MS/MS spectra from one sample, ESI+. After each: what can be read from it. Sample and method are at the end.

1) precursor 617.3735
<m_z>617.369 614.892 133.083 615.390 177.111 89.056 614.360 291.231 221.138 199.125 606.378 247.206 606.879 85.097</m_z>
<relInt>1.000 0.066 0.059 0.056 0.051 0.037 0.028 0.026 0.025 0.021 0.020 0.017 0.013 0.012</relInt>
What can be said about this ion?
Best ion formula, uncertain: C28H57O14+. A better scan would help confirm this. Observed at 279 s.

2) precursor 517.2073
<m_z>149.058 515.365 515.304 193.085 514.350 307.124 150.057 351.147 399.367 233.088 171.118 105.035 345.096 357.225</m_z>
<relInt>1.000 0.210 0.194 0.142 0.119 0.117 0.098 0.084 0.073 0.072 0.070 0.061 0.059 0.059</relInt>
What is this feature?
Best ion formula, uncertain: C27H33O10+. Class: Benzene and substituted derivatives. A better scan would help confirm this. (p = 0.88). Observed at 263 s.
Ranked candidates for C27H32O10 [M+H]+: 0.12 O=C(CCCC(=O)OCCOCCOC(=O)c1ccccc1)OCCOCCOC(=O)c1ccccc1 (in silico); 0.03 CC(C)(C(=O)OCCOCCOC(=O)c1ccccc1)C(=O)OCCOCCOC(=O)c1ccccc1 (in silico); 0.85 not listed
Assigned peaks: m/z 149.058 C9H9O2+; m/z 171.118 C13H15+; m/z 193.085 C11H13O3+; m/z 345.096 C18H17O7+ (loss of C9H16O3)

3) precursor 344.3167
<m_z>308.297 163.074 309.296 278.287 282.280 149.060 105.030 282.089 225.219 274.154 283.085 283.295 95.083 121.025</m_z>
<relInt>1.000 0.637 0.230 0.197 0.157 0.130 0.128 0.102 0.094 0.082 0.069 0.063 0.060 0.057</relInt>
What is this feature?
Best ion formula, uncertain: C20H42NO3+. Observed at 256 s.

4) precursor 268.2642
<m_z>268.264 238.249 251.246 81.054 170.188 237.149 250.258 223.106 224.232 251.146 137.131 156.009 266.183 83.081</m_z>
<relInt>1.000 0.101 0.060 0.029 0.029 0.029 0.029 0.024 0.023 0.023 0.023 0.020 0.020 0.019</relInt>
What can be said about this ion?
Fragments with one fitting formula: 170.188 C11H24N+. Observed at 247 s.

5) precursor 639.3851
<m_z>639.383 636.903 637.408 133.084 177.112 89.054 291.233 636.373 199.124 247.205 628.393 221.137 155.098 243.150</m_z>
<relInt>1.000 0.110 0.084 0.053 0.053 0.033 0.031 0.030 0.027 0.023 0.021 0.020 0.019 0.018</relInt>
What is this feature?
Unknown. Observed at 279 s.

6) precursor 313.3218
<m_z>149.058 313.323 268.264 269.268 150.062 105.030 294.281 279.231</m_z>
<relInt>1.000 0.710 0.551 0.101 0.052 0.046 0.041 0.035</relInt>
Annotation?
Best ion formula, uncertain: C19H41N2O+. Observed at 254 s.

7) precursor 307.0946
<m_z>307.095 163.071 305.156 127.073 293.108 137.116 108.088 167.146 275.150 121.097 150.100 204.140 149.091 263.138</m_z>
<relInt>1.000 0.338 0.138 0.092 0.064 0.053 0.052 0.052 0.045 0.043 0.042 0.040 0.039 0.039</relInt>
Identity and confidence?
Best ion formula, uncertain: C17H16NaO4+. A better scan would help confirm this. Observed at 265 s.

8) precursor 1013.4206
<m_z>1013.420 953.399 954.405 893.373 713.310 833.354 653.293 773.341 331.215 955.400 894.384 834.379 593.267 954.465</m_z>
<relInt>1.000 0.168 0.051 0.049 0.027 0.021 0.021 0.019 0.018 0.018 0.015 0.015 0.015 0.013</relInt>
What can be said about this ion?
Best ion formula, uncertain: C46H70NaO23+. A better scan would help confirm this. (p = 0.72). Observed at 246 s.
Assigned peaks: m/z 833.354 C40H58NaO17+ (loss of C6H12O6); m/z 955.400 C44H68NaO21+ (loss of C2H2O2); m/z 1013.420 C46H70NaO23+ (precursor)

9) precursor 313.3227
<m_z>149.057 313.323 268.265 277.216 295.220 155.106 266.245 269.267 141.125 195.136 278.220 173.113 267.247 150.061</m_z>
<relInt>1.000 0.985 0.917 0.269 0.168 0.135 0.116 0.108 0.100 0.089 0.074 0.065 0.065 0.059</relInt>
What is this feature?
Best ion formula, uncertain: C19H41N2O+. A better scan would help confirm this. Observed at 246 s.

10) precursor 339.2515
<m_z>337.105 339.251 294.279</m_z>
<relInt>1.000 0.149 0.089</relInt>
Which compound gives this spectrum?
Best ion formula, uncertain: C18H36NaO4+. A better scan would help confirm this. Much of the strong signal is not assigned to this ion. Observed at 256 s.

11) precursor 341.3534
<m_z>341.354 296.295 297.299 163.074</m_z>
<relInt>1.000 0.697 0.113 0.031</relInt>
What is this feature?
Likely N-[3-(dimethylamino)propyl]hexadecanamide, CCCCCCCCCCCCCCCC(=O)NCCCN(C)C or a close isomer (C21H44N2O, [M+H]+). Class: Fatty Acyls. (p = 0.71). Observed at 282 s.
Ranked candidates for C21H44N2O [M+H]+: 0.71 N-[3-(dimethylamino)propyl]hexadecanamide, CCCCCCCCCCCCCCCC(=O)NCCCN(C)C; 0.29 not listed
Assigned peaks: m/z 296.295 C19H38NO+ (loss of C2H7N); m/z 341.354 C21H45N2O+ (precursor)

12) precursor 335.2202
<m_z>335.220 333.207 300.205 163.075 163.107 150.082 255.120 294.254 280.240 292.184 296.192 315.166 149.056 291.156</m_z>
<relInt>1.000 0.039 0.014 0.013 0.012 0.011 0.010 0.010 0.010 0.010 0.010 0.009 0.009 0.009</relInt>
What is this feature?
Best ion formula, uncertain: C18H32NaO4+. A better scan would help confirm this. Observed at 245 s.

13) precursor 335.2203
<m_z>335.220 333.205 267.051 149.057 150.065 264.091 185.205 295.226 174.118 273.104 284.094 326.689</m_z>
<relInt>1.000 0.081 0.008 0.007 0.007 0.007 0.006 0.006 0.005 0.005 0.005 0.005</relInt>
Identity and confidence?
Best ion formula, uncertain: C18H32NaO4+. A better scan would help confirm this. Observed at 246 s.

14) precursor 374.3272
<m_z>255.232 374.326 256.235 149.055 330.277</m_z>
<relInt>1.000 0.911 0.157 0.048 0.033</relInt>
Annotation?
Best ion formula, uncertain: C21H44NO4+. A better scan would help confirm this. (p = 0.88). Observed at 263 s.
Assigned peaks: m/z 255.232 C16H31O2+ (loss of C5H13NO2); m/z 374.326 C21H44NO4+ (precursor)

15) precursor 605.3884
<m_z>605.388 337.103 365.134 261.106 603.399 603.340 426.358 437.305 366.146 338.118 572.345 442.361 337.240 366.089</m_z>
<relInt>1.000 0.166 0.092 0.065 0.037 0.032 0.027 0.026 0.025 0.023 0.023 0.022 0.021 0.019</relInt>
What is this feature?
Best ion formula, uncertain: C29H58NaO11+. This ion alone may not settle the call. Observed at 268 s.

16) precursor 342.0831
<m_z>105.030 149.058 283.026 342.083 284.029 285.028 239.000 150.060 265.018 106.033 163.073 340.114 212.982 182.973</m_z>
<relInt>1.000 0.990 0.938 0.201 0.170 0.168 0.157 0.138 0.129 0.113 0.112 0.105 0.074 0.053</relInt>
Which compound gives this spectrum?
Candidate ion formulas, none certain: C18H14ClFN3O+ (80% of fragment height). Observed at 250 s.

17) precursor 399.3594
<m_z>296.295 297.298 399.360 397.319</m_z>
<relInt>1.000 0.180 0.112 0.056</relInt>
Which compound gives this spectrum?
Likely pendecamaine, CCCCCCCCCCCCCCCC(=O)NCCC[N+](C)(C)CC(=O)[O-] or a close isomer (C23H46N2O3, [M+H]+). Class: Carboxylic acids and derivatives. (p = 0.80). Observed at 264 s.
Ranked candidates for C23H46N2O3 [M+H]+: 0.80 pendecamaine, CCCCCCCCCCCCCCCC(=O)NCCC[N+](C)(C)CC(=O)[O-]; 0.20 not listed
Assigned peaks: m/z 296.295 C19H38NO+ (loss of C4H9NO2); m/z 399.360 C23H47N2O3+ (precursor)

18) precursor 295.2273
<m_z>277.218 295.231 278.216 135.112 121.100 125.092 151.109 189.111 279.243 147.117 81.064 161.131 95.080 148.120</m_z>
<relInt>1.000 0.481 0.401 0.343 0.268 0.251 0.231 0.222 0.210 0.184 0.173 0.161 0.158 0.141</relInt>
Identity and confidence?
The ion is C18H31O3+. Observed at 246 s.

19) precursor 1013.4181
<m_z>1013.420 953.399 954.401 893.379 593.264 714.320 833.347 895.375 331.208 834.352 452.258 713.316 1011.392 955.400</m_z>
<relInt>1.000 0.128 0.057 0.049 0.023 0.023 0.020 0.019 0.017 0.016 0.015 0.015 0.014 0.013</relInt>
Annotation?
Best ion formula, uncertain: C46H70NaO23+. A better scan would help confirm this. (p = 0.72). Observed at 247 s.
Assigned peaks: m/z 833.347 C40H58NaO17+ (loss of C6H12O6); m/z 955.400 C44H68NaO21+ (loss of C2H2O2); m/z 1013.420 C46H70NaO23+ (precursor)

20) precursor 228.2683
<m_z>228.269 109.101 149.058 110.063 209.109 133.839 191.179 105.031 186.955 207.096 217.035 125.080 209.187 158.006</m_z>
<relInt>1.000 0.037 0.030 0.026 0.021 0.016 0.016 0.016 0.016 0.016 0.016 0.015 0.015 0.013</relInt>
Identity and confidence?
Best ion formula, uncertain: C15H34N+. Observed at 245 s.

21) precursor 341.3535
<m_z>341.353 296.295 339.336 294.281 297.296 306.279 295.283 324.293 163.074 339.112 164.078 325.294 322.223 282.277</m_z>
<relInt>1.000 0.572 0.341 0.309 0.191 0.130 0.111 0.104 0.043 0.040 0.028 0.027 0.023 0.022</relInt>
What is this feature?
The ion is C21H45N2O+. A better scan would help confirm this. Observed at 267 s.

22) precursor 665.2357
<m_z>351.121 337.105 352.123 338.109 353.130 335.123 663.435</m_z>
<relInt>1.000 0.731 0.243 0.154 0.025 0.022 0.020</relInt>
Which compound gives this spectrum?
Candidate ion formulas, none certain: C39H37O10+ (87% of fragment height). Observed at 262 s.

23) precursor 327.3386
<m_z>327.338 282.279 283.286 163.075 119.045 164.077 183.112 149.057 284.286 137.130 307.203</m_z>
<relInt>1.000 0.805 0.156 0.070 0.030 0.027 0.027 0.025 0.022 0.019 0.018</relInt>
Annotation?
Candidate ion formulas, none certain: C20H43N2O+ (38% of fragment height). Neutral losses: C2H7N to 282.279. Observed at 263 s.

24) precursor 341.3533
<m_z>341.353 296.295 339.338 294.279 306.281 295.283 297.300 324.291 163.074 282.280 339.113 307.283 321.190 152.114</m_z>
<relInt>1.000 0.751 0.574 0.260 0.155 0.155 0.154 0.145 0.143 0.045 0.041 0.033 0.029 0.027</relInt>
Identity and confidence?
The ion is C21H45N2O+. A better scan would help confirm this. Observed at 266 s.

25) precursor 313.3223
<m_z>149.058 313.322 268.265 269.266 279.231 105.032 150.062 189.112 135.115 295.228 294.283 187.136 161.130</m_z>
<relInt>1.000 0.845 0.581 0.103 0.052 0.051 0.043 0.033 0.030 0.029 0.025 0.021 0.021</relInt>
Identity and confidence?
Best ion formula, uncertain: C19H41N2O+. Observed at 255 s.

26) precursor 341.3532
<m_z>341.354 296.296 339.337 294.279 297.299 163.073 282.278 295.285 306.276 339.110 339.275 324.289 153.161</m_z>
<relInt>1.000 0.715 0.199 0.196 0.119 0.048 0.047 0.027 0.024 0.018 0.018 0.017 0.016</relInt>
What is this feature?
C21H45N2O+; most likely C21H44N2O as [M+H]+. No structure assigned. Class: Fatty Acyls. A better scan would help confirm this. (p = 0.91). Observed at 268 s.
Ranked candidates for C21H44N2O [M+H]+: 0.40 N-[3-(dimethylamino)propyl]hexadecanamide, CCCCCCCCCCCCCCCC(=O)NCCCN(C)C; 0.05 N-[2-(dimethylamino)ethyl]heptadecanamide, CCCCCCCCCCCCCCCCC(=O)NCCN(C)C; 0.55 not listed
Assigned peaks: m/z 282.278 C18H36NO+ (loss of C3H9N); m/z 296.296 C19H38NO+ (loss of C2H7N); m/z 341.354 C21H45N2O+ (precursor)

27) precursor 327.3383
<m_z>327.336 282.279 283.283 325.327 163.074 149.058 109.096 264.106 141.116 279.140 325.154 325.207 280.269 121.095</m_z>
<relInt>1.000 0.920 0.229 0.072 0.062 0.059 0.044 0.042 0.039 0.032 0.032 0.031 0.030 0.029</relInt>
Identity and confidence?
Candidate ion formulas, none certain: C20H43N2O+ (37% of fragment height). Neutral losses: C2H7N to 282.279. Observed at 260 s.

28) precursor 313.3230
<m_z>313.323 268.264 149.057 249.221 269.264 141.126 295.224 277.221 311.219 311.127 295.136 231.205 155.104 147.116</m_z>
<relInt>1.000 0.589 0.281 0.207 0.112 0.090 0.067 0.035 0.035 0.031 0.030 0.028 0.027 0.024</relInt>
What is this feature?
[M+H]+ of C19H40N2O; a weak lead is N-[3-(dimethylamino)propyl]tetradecanamide, CCCCCCCCCCCCCC(=O)NCCCN(C)C or something close to it. A better scan would help confirm this. (p = 0.61). Observed at 248 s.
Ranked candidates for C19H40N2O [M+H]+: 0.61 N-[3-(dimethylamino)propyl]tetradecanamide, CCCCCCCCCCCCCC(=O)NCCCN(C)C; 0.39 not listed
Assigned peaks: m/z 141.126 C9H17O+ (loss of C10H24N2); m/z 147.116 C11H15+ (loss of C8H26N2O); m/z 268.264 C17H34NO+ (loss of C2H7N); m/z 313.323 C19H41N2O+ (precursor)

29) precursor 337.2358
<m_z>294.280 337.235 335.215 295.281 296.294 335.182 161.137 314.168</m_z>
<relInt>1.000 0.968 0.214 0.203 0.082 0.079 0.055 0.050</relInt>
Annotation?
Best ion formula, uncertain: C18H34NaO4+. A better scan would help confirm this. Observed at 267 s.

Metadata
Organism: Homo sapiens
MS platform: maXis
Clinical group: healthy
Material: skin
Dataset: DrugMetabolism
MassIVE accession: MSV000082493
